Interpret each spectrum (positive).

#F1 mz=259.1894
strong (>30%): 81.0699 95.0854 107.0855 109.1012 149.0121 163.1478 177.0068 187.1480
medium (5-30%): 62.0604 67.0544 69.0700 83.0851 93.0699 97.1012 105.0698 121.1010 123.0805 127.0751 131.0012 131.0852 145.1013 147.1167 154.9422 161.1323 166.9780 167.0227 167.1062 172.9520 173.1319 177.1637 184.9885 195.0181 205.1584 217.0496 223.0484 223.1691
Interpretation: Ion C14H27O4+, likely [M+H]+ of C14H26O4; structure open. Confidence 0.98. RT 343 s.
Annotated peaks: 67.0544 C5H7+ | 69.0700 C5H9+ | 81.0699 C6H9+ | 83.0851 C6H11+ | 93.0699 C7H9+ | 95.0854 C7H11+ | 97.1012 C7H13+ | 105.0698 C8H9+ | 107.0855 C8H11+ | 109.1012 C8H13+ | 121.1010 C9H13+ | 123.0805 C8H11O+ | 127.0751 C7H11O2+ | 131.0852 C10H11+ | 145.1013 C11H13+ | 147.1167 C11H15+ | 161.1323 C12H17+ | 163.1478 C12H19+ | 173.1319 C13H17+ | 177.1637 C13H21+ | 187.1480 C14H19+ | 205.1584 C14H21O+ | 223.1691 C14H23O2+

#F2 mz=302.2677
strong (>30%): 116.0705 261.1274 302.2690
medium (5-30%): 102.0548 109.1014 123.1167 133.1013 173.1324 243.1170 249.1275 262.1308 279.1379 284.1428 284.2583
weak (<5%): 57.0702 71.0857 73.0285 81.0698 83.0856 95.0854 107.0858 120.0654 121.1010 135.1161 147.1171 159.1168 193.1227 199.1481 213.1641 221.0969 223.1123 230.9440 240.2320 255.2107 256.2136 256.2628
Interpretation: Ion formula C17H36NO3+; adduct and structure open. RT 343 s.

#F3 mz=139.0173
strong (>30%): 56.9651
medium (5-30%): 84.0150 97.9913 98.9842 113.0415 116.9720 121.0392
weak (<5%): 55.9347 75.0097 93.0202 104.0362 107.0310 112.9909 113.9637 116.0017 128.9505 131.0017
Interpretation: Likely calcium adduct ion: CaC4H7N2O+. Confidence 0.92. RT 341 s.

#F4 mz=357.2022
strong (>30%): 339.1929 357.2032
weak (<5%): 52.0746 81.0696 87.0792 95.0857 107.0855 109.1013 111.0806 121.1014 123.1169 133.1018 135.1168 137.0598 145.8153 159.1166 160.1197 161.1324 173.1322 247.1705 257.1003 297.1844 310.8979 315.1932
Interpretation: Ion formula probably C20H30NaO4+. Confidence 0.76. RT 329 s.
Annotated peaks: 81.0696 C6H9+ | 95.0857 C7H11+ | 107.0855 C8H11+ | 109.1013 C8H13+ | 111.0806 C7H11O+ | 121.1014 C9H13+ | 123.1169 C9H15+ | 133.1018 C10H13+ | 135.1168 C10H15+ | 137.0598 C8H9O2+ | 159.1166 C12H15+ | 161.1324 C12H17+ | 173.1322 C13H17+ | 297.1844 C20H25O2+ | 315.1932 C18H28NaO3+ | 339.1929 C20H28NaO3+ | 357.2032 precursor

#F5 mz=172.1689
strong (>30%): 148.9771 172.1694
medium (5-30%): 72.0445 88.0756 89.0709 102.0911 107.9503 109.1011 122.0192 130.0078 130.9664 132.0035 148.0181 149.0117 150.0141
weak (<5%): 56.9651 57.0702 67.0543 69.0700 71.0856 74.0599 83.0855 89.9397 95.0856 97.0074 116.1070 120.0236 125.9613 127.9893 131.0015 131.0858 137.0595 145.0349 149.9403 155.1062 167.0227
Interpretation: Ion C10H22NO+, likely [M+H]+ of C10H21NO; structure open. RT 349 s.

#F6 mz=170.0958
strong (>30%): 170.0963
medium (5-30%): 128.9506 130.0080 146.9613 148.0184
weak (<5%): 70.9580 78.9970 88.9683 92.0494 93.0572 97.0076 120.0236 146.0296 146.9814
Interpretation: Ion formula probably C12H12N+. RT 336 s.

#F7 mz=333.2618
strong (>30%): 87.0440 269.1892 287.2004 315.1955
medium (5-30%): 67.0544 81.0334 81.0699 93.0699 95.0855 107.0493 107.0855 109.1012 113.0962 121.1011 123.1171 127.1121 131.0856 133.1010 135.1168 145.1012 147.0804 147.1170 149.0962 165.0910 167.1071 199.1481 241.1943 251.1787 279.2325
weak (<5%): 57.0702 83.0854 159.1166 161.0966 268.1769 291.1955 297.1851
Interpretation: Ion formula probably C18H37O5+. This scan alone may not settle the call. Confidence 0.68. RT 341 s.
Annotated peaks: 57.0702 C4H9+ | 67.0544 C5H7+ | 81.0334 C5H5O+ | 81.0699 C6H9+ | 83.0854 C6H11+ | 87.0440 C4H7O2+ | 93.0699 C7H9+ | 95.0855 C7H11+ | 107.0493 C7H7O+ | 107.0855 C8H11+ | 109.1012 C8H13+ | 113.0962 C7H13O+ | 121.1011 C9H13+ | 123.1171 C9H15+ | 127.1121 C8H15O+ | 131.0856 C10H11+ | 133.1010 C10H13+ | 135.1168 C10H15+ | 145.1012 C11H13+ | 147.0804 C10H11O+ | 147.1170 C11H15+ | 149.0962 C10H13O+ | 159.1166 C12H15+ | 161.0966 C11H13O+ | 165.0910 C10H13O2+ | 167.1071 C10H15O2+ | 279.2325 C18H31O2+

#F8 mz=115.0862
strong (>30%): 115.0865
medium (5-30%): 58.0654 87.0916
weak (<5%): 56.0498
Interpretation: Tentatively 1,3-Dimethyl-2-imidazolidinone, CN1CCN(C)C1=O (C5H10N2O, [M+H]+). Confidence 0.68. RT 334 s.
Annotated peaks: 56.0498 C3H6N+ | 58.0654 C3H8N+ | 87.0916 C4H11N2+ | 115.0865 precursor
Chance of each structure for C5H10N2O [M+H]+: 1,3-Dimethyl-2-imidazolidinone, CN1CCN(C)C1=O 68% | 1-methylpiperazin-2-one, CN1CCNCC1=O 7% | something else 25%

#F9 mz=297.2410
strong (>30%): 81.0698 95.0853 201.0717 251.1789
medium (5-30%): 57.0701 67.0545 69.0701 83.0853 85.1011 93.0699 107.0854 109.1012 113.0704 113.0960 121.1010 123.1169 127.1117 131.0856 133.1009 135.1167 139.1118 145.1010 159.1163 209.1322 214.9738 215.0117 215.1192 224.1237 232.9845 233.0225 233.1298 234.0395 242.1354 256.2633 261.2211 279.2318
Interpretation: Ion formula C18H33O3+; adduct and structure open. This scan alone may not settle the call. Confidence 0.97. RT 341 s.
Annotated peaks: 57.0701 C4H9+ | 67.0545 C5H7+ | 69.0701 C5H9+ | 81.0698 C6H9+ | 83.0853 C6H11+ | 85.1011 C6H13+ | 93.0699 C7H9+ | 95.0853 C7H11+ | 107.0854 C8H11+ | 109.1012 C8H13+ | 113.0960 C7H13O+ | 121.1010 C9H13+ | 123.1169 C9H15+ | 127.1117 C8H15O+ | 131.0856 C10H11+ | 133.1009 C10H13+ | 135.1167 C10H15+ | 139.1118 C9H15O+ | 145.1010 C11H13+ | 159.1163 C12H15+ | 261.2211 C18H29O+ | 279.2318 C18H31O2+

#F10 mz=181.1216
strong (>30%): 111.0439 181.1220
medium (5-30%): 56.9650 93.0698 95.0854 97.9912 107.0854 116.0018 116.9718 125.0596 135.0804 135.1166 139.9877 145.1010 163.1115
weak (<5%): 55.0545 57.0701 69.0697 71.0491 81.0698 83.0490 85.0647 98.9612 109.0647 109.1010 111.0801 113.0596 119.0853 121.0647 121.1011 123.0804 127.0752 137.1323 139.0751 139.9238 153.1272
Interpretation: Ion C11H17O2+, likely [M+H]+ of C11H16O2; structure open. Confidence 0.82. RT 327 s.
Annotated peaks: 55.0545 C4H7+ | 57.0701 C4H9+ | 81.0698 C6H9+ | 83.0490 C5H7O+ | 85.0647 C5H9O+ | 93.0698 C7H9+ | 95.0854 C7H11+ | 107.0854 C8H11+ | 111.0439 C6H7O2+ | 111.0801 C7H11O+ | 113.0596 C6H9O2+ | 121.0647 C8H9O+ | 121.1011 C9H13+ | 123.0804 C8H11O+ | 125.0596 C7H9O2+ | 127.0752 C7H11O2+ | 135.0804 C9H11O+ | 135.1166 C10H15+ | 139.0751 C8H11O2+ | 145.1010 C11H13+ | 153.1272 C10H17O+ | 163.1115 C11H15O+ | 181.1220 precursor

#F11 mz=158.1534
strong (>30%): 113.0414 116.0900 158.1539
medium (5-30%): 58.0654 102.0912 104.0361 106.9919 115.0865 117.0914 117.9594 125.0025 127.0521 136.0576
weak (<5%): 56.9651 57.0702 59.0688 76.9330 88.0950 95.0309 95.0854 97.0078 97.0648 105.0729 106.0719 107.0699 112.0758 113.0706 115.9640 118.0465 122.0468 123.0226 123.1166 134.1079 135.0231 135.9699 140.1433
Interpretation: Ion formula probably C9H20NO+. Much of the strong signal is not assigned to this ion. RT 344 s.

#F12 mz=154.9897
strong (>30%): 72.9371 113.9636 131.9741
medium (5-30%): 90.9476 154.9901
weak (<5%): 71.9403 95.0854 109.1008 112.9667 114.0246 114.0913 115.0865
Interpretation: Reads as inorganic or metal-containing ion. Confidence 0.80. RT 348 s.

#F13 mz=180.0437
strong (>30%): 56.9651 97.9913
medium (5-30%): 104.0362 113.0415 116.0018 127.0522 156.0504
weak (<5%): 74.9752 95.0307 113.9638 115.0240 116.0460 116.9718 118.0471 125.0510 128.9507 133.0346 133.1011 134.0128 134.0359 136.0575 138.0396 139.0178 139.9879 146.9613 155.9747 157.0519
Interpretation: Likely calcium adduct ion: CaC6H10N3O+. Confidence 0.94. RT 332 s.

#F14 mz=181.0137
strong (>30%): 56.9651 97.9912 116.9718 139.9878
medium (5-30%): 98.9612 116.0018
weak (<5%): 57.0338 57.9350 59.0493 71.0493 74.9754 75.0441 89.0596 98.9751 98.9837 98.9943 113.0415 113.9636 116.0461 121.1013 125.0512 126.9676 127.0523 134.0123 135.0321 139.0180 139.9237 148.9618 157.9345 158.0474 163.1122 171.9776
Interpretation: Reads as inorganic or metal-containing ion. Confidence 0.80. RT 353 s.

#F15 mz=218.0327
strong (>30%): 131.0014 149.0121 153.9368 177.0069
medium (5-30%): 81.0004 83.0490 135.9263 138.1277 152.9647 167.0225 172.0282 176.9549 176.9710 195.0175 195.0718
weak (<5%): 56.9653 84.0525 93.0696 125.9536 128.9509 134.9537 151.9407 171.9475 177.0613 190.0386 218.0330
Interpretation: Reads as metal adduct ion. This scan alone may not settle the call. Confidence 0.82. RT 346 s.

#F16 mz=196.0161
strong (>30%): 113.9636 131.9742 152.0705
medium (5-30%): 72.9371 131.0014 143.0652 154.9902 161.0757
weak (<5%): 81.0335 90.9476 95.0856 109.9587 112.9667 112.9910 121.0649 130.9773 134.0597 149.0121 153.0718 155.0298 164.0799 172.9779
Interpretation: Likely iron adduct ion: FeC6H10N3O+. Confidence 0.86. RT 347 s.

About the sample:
Species: Mandrillus sphinx
Instrument: Q Exactive
Extract: 50% methanol
Material: feces
Method: LC-MS/MS, Q Exactive, DDA
Study: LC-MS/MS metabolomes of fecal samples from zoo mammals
